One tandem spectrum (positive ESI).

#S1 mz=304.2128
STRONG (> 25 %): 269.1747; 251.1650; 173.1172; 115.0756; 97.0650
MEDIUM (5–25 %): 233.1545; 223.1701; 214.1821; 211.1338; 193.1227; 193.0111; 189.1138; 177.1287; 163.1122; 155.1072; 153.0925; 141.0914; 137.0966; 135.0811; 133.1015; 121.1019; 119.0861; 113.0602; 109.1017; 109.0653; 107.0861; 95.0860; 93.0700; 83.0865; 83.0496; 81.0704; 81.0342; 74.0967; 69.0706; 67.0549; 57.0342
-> Ion C15H30NO5+, likely [M+NH4]+ of C15H26O5; structure open. Confidence 0.89. Retention time: 390 s.
Peak formulas, by exact mass: m/z 57.0342 C3H5O+; m/z 67.0549 C5H7+; m/z 69.0706 C5H9+; m/z 81.0342 C5H5O+; m/z 81.0704 C6H9+; m/z 83.0496 C5H7O+; m/z 83.0865 C6H11+; m/z 93.0700 C7H9+; m/z 95.0860 C7H11+; m/z 97.0650 C6H9O+; m/z 107.0861 C8H11+; m/z 109.0653 C7H9O+; m/z 109.1017 C8H13+; m/z 113.0602 C6H9O2+; m/z 115.0756 C6H11O2+; m/z 119.0861 C9H11+; m/z 135.0811 C9H11O+; m/z 137.0966 C9H13O+; m/z 141.0914 C8H13O2+; m/z 155.1072 C9H15O2+; m/z 163.1122 C11H15O+; m/z 173.1172 C9H17O3+; m/z 193.1227 C12H17O2+; m/z 211.1338 C12H19O3+ (C3H11NO2 lost); m/z 223.1701 C14H23O2+ (CH7NO3 lost); m/z 233.1545 C15H21O2+ (H9NO3 lost); m/z 251.1650 C15H23O3+ (2 H2O + NH3 lost); m/z 269.1747 C15H25O4+ (H2O + NH3 lost)

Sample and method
Instrument: Q Exactive
Study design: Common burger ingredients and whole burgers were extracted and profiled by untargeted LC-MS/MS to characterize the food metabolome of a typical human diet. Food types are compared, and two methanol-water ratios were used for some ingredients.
Sample: material: Pickles; extract: methanol-water 1:1; method: reverse phase C18, positive ESI, Q Exactive
Title: Burger ingredients common human diet
Keywords: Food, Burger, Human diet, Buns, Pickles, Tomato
